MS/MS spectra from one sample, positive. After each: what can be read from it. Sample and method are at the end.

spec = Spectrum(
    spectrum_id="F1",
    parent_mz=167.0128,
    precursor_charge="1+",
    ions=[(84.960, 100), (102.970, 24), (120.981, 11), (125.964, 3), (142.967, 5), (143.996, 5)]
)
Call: Reads as calcium adduct ion (CaC5H7N2O2+). Estimated probability 0.86. RT = 1.5 min

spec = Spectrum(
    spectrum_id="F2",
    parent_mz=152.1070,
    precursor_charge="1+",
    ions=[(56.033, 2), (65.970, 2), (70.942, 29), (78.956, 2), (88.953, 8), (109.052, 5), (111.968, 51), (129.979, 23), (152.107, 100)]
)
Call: Reads as inorganic or metal-containing ion. Estimated probability 0.80. RT = 1.6 min

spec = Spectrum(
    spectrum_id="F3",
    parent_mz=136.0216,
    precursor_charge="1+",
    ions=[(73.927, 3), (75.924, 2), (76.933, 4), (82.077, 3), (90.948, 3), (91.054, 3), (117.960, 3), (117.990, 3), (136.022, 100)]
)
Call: Reads as inorganic or metal-containing ion. Estimated probability 0.65. RT = 1.6 min

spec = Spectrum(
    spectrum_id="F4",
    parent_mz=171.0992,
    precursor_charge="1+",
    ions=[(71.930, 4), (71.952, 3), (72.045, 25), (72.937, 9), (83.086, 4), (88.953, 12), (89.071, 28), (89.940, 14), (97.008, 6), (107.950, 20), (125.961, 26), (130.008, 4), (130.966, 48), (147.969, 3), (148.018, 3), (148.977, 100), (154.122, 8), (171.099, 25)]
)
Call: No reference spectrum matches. No confident formula. RT = 1.6 min

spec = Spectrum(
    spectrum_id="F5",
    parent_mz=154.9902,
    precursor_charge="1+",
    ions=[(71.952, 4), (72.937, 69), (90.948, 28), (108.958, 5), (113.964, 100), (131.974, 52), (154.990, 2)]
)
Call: Reads as inorganic or metal-containing ion. Estimated probability 0.80. RT = 1.7 min

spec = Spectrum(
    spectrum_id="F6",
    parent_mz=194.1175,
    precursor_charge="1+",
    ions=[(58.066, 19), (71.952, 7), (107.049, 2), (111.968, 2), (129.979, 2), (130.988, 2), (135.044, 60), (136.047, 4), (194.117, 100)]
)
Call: Tentatively (4-carboxyphenyl)methyl-trimethylazanium, C[N+](C)(C)Cc1ccc(C(=O)O)cc1 or a related isomer (C11H16NO2, [M]+). Estimated probability 0.52. RT = 1.8 min.
Chance of each structure for C11H16NO2 [M]+: 0.39 (4-carboxyphenyl)methyl-trimethylazanium, C[N+](C)(C)Cc1ccc(C(=O)O)cc1; 0.06 (3-carboxyphenyl)methyl-trimethylazanium, C[N+](C)(C)Cc1cccc(C(=O)O)c1; 0.55 none of these
Assigned peaks: 194.117 precursor; 135.044 C8H7O2+ (loss of C3H9N); 58.066 C3H8N+

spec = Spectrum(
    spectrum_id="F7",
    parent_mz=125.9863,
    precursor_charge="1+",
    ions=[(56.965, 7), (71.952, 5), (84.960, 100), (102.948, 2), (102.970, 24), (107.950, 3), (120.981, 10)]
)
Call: Reads as calcium adduct ion (CaC3H4NO2+). Estimated probability 0.65. RT = 1.8 min

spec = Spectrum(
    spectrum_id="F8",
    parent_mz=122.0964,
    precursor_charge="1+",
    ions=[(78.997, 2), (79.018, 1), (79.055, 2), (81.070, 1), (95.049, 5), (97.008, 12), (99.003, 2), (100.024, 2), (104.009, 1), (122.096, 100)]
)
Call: Tentative composition C8H12N+. RT = 1.9 min

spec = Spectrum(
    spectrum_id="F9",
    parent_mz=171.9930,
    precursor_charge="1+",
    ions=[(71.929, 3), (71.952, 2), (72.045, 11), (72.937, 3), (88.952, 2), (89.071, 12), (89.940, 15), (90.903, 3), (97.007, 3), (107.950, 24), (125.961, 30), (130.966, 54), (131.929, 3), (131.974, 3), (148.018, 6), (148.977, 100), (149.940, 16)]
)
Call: Reads as inorganic or metal-containing ion. Estimated probability 0.80. RT = 2.0 min

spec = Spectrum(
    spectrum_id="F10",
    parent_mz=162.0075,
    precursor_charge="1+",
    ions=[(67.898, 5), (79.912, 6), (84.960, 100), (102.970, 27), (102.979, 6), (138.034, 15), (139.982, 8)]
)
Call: Reads as inorganic or metal-containing ion. Estimated probability 0.80. RT = 2.0 min

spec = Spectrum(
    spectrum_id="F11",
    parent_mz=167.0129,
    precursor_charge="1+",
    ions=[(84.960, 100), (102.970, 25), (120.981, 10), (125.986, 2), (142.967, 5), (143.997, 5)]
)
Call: Reads as inorganic or metal-containing ion. Estimated probability 0.80. RT = 2.0 min

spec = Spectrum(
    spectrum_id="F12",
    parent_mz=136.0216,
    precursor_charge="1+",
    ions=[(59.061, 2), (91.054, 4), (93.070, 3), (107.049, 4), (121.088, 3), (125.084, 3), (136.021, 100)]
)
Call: Reads as inorganic or metal-containing ion. A better scan would help confirm this. Estimated probability 0.78. RT = 2.1 min

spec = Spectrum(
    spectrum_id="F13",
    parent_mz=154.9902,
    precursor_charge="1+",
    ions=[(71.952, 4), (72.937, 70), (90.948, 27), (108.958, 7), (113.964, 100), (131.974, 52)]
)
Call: Reads as inorganic or metal-containing ion. Estimated probability 0.80. RT = 2.2 min

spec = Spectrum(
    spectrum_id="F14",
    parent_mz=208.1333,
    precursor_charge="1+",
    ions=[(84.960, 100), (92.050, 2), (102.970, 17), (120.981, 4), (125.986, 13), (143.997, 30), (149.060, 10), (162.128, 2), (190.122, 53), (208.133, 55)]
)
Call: The ion is C12H18NO2+. A better scan would help confirm this. Much of the strong signal is not assigned to this ion. RT = 2.2 min

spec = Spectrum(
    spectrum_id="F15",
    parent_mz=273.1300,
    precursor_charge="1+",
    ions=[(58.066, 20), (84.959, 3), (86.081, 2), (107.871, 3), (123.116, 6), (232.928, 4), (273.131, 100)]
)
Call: Reads as inorganic or metal-containing ion. A better scan would help confirm this. Estimated probability 0.74. RT = 2.2 min

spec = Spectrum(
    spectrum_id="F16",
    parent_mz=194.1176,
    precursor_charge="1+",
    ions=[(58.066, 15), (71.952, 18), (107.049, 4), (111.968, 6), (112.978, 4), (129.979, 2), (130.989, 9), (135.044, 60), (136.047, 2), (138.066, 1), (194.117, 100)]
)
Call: C11H16NO2+; most likely C11H16NO2 as [M]+. No structure assigned. Estimated probability 0.81. RT = 2.3 min.
Chance of each structure for C11H16NO2 [M]+: 0.48 (4-carboxyphenyl)methyl-trimethylazanium, C[N+](C)(C)Cc1ccc(C(=O)O)cc1; 0.03 (3-carboxyphenyl)methyl-trimethylazanium, C[N+](C)(C)Cc1cccc(C(=O)O)c1; 0.49 none of these
Assigned peaks: 194.117 precursor; 135.044 C8H7O2+ (loss of C3H9N); 107.049 C7H7O+ (loss of C4H9NO); 58.066 C3H8N+

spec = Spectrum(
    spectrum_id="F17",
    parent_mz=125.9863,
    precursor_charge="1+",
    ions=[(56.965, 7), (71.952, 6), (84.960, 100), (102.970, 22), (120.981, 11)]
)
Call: Reads as calcium adduct ion (CaC3H4NO2+). Estimated probability 0.65. RT = 2.3 min

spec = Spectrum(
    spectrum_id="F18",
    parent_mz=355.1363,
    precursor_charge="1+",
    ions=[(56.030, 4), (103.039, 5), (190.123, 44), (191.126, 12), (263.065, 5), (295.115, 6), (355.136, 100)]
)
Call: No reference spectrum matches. No confident formula. Neutral losses: C2H4O2 to 295.115. Fragments with one fitting formula: 103.039 C4H7O3+. RT = 2.3 min

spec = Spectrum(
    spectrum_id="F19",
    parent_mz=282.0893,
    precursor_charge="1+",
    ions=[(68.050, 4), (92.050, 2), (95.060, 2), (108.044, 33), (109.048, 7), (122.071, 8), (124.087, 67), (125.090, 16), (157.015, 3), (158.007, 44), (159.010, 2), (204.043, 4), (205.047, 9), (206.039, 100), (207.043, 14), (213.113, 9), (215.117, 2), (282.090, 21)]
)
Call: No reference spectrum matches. No confident formula. Fragments with one fitting formula: 124.087 C6H10N3+, 122.071 C6H8N3+, 108.044 C6H6NO+. RT = 2.4 min

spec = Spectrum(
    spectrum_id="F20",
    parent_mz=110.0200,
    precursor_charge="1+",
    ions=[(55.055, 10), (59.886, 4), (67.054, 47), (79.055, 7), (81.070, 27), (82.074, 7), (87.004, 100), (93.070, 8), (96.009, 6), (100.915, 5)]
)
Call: Reads as magnesium adduct ion (MgC2H4N3O+). A better scan would help confirm this. Estimated probability 0.90. RT = 2.4 min

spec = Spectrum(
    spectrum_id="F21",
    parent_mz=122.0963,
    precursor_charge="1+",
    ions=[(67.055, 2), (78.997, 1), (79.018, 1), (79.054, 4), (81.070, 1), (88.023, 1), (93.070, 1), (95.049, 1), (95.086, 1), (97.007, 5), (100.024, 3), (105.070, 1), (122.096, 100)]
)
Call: The ion is C8H12N+. RT = 2.4 min

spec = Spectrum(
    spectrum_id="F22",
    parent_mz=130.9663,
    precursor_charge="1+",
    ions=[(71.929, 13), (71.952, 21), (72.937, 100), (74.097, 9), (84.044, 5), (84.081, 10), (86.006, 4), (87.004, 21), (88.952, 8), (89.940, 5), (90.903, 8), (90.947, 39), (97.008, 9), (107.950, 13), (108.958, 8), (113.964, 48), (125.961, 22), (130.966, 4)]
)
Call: Reads as inorganic or metal-containing ion. Estimated probability 0.80. RT = 2.4 min

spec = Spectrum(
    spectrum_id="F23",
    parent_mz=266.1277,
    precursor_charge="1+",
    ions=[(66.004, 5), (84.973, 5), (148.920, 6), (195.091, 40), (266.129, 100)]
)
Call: C16H16N3O+; most likely C16H15N3O as [M+H]+. No structure assigned. A better scan would help confirm this. Estimated probability 0.77. RT = 2.4 min.
Assigned peaks: 266.129 precursor; 195.091 C13H11N2+ (loss of C3H5NO)

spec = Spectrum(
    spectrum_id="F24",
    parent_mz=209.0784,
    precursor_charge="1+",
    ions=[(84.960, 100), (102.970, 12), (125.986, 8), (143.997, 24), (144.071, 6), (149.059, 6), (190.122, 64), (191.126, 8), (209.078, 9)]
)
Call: Tentative composition C9H14NaO4+. Another ion of the same compound would help confirm this. Much of the strong signal is not assigned to this ion. RT = 2.4 min

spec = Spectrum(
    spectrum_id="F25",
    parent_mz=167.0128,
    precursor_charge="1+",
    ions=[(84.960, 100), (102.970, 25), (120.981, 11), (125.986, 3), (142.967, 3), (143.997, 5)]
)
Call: Reads as inorganic or metal-containing ion. Estimated probability 0.80. RT = 2.5 min

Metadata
Source: Homo sapiens
Mass spectrometer: Q Exactive
Preparation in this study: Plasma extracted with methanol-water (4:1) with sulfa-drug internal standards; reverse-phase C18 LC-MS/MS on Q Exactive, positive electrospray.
Time: Visit1
Clinical group: sleep deprivation
Sampling clock time: 17:20
Extract: methanol-water (4:1)
Method: C18 positive mode Q Exactive
Material: blood plasma
Dataset: ONR Primary - Human-Plasma
